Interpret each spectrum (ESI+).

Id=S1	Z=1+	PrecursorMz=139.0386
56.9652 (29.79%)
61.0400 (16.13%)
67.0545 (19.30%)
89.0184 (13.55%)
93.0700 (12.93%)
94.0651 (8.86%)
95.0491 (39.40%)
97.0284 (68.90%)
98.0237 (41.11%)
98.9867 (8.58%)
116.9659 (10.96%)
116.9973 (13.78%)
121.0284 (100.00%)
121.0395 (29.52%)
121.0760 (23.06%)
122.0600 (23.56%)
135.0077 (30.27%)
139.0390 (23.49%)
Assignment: Neutral losses: H2O to 121.0284, C2H2O to 97.0284, CO2 to 95.0491. Peaks explained: 121.0284 C7H5O2+, 97.0284 C5H5O2+, 95.0491 C6H7O+, 67.0545 C5H7+. C7H7O3+; most likely C7H6O3 as [M+H]+. No structure assigned. RT 1.2 min.

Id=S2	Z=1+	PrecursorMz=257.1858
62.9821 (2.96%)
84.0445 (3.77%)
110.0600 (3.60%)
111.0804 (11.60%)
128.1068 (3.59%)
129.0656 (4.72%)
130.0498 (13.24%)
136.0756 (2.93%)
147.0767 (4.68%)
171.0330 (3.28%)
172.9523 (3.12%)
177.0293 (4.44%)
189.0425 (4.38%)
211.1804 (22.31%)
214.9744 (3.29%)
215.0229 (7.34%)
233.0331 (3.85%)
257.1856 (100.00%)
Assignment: Neutral losses: CH2O2 to 211.1804. C13H25N2O3+; most likely C13H24N2O3 as [M+H]+. No structure assigned. This scan alone may not settle the call. RT 1.2 min.
Possible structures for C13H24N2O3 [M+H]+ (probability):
- 2-amino-6-(cyclohexanecarbonylamino)hexanoic acid, NC(CCCCNC(=O)C1CCCCC1)C(=O)O (12%)
- CCCCC=CC(=O)NC(CCCCN)C(=O)O (in silico) (8%)
- something else (80%)

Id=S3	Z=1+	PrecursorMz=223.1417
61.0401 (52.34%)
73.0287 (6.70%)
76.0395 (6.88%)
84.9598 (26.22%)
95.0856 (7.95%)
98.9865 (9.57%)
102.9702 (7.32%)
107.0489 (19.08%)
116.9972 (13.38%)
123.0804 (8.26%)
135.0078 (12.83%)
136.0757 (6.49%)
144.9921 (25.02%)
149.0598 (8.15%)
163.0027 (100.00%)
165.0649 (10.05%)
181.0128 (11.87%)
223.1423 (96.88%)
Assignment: The ion is C10H20N2NaO2+. This ion alone may not settle the call. Some main peaks are unassigned, so the spectrum may be mixed. RT 1.2 min.

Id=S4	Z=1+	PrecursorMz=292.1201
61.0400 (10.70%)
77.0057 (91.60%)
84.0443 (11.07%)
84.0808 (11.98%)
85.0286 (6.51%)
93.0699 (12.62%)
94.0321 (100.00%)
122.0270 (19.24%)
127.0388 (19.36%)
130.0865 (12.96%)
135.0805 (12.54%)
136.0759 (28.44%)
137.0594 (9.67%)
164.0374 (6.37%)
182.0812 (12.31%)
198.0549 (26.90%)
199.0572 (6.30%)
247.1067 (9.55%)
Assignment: Small ions: 136.0759 C8H10NO+, 135.0805 C9H11O+, 130.0865 C6H12NO2+, 127.0388 C6H7O3+, 93.0699 C7H9+, 85.0286 C4H5O2+, 84.0808 C5H10N+, 84.0443 C4H6NO+. Commonly read as 136.0759 (tyrosine immonium), though other structures fit. Tentative formulas, best first: C12H22NO5S+, score 0.42. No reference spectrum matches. RT 1.2 min.

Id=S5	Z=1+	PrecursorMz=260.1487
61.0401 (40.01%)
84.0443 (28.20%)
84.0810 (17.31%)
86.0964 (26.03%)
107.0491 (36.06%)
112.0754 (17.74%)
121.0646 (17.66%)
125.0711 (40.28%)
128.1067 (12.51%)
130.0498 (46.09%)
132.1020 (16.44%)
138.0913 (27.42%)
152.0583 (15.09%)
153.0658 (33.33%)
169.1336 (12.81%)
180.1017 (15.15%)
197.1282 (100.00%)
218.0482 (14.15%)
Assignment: Neutral losses: C5H8O4 to 128.1067. Ion formula probably C12H22NO5+. This scan alone may not settle the call. RT 1.2 min.

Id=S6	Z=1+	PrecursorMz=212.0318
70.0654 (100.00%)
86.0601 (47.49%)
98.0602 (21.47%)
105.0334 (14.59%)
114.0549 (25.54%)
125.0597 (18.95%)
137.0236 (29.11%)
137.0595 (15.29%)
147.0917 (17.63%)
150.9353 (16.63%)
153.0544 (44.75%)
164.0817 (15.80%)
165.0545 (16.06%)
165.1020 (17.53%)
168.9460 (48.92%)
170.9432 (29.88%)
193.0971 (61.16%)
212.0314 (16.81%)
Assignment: The ion is C10H7NNaO3+. This ion alone may not settle the call. RT 1.2 min.

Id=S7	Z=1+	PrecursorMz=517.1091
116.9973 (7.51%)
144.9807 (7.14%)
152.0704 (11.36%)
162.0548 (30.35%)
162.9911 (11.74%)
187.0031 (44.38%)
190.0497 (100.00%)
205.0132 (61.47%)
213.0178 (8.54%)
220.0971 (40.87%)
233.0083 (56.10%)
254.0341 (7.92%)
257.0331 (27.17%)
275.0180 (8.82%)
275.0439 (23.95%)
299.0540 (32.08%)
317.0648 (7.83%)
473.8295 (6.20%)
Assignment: Small ions: 152.0704 C8H10NO2+. Formula: undetermined. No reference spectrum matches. RT 1.2 min.

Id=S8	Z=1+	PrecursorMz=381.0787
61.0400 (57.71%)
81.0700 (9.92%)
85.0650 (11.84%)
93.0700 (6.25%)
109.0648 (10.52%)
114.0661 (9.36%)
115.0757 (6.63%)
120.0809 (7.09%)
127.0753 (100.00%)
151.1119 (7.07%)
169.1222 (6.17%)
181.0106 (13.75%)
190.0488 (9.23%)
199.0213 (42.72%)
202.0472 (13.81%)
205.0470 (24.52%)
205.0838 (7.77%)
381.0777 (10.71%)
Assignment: Neutral losses: C6H8O6 to 205.0470. Small ions: 151.1119 C10H15O+, 127.0753 C7H11O2+, 120.0809 C8H10N+, 115.0757 C6H11O2+, 114.0661 C4H8N3O+, 109.0648 C7H9O+, 85.0650 C5H9O+, 81.0700 C6H9+. Tentative formulas, best first: C13H13N6O8+, score 0.08. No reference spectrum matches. RT 1.2 min.

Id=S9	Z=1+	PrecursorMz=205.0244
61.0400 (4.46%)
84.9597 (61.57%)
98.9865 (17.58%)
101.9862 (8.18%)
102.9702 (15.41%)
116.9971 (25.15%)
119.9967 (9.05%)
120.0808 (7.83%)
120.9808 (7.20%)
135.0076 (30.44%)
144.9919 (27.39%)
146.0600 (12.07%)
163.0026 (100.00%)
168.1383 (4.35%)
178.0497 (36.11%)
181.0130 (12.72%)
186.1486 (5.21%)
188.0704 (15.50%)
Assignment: Reads as calcium adduct ion (CaC3H9N4O4+). RT 1.2 min.

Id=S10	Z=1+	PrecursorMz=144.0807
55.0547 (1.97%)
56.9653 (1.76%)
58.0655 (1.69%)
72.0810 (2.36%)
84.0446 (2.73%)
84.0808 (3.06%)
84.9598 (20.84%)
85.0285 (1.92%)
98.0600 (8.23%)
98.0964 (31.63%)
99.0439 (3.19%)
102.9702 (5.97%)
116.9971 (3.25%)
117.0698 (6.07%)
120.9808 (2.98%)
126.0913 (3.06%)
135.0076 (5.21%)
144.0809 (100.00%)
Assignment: Neutral losses: HCN to 117.0698. Fragments: 117.0698 C9H9+, 55.0547 C4H7+. Ion formula probably C10H10N+. RT 1.2 min.

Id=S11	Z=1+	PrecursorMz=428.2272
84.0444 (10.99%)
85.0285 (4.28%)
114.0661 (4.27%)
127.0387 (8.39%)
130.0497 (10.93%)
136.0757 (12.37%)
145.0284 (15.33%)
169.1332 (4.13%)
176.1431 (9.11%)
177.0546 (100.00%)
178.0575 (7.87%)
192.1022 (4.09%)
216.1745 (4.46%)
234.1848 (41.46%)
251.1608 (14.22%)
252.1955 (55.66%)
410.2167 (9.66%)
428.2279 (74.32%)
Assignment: Neutral losses: C6H8O6 to 252.1955. Small ions: 136.0757 C8H10NO+, 130.0497 C5H8NO3+, 127.0387 C6H7O3+, 84.0444 C4H6NO+. Formula: undetermined. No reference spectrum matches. RT 1.2 min.

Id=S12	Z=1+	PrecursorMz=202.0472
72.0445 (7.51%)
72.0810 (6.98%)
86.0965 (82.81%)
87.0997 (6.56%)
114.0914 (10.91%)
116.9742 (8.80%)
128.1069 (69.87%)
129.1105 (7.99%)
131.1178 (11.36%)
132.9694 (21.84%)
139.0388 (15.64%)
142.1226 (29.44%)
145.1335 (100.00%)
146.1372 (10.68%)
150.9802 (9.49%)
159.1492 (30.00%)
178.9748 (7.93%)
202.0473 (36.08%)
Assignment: Ion formula probably C9H9NNaO3+. This ion alone may not settle the call. Some main peaks are unassigned, so the spectrum may be mixed. RT 1.3 min.

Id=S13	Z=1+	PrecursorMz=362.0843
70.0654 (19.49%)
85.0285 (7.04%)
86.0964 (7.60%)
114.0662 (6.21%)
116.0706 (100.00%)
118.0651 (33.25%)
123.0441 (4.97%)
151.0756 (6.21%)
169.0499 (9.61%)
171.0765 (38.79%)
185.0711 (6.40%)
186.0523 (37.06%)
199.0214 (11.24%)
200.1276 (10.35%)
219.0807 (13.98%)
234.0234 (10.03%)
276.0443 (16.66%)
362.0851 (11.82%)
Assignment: Neutral losses: C6H8O6 to 186.0523. C15H17NNaO8+; most likely C15H17NO8 as [M+Na]+. No structure assigned. This scan alone may not settle the call. RT 1.2 min.

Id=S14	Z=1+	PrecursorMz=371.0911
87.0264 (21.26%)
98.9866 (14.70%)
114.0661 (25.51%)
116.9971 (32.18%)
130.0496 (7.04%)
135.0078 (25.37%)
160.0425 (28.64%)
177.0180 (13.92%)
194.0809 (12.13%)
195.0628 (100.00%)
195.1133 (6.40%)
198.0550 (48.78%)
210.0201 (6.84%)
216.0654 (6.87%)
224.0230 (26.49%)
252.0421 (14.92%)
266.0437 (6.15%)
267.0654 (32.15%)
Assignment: Small ions: 130.0496 C5H8NO3+, 114.0661 C4H8N3O+. Formula: undetermined. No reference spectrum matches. RT 1.2 min.

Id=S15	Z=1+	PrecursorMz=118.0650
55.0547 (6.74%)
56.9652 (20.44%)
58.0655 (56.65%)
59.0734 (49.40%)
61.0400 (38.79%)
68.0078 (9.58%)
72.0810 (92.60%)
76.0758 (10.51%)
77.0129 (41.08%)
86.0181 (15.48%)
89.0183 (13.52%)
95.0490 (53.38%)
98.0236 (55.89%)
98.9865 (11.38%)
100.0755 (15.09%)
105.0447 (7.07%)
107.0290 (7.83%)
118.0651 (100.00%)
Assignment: Ion formula probably C8H8N+. RT 1.2 min.

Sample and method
Species: Homo sapiens
Instrument: Q Exactive
Sample metadata: material: urine; method: C18 RP-UHPLC, positive mode, Q Exactive
Title: IIN - Seed Urine Data
Tags: Urine, Diabetes, Human
Repository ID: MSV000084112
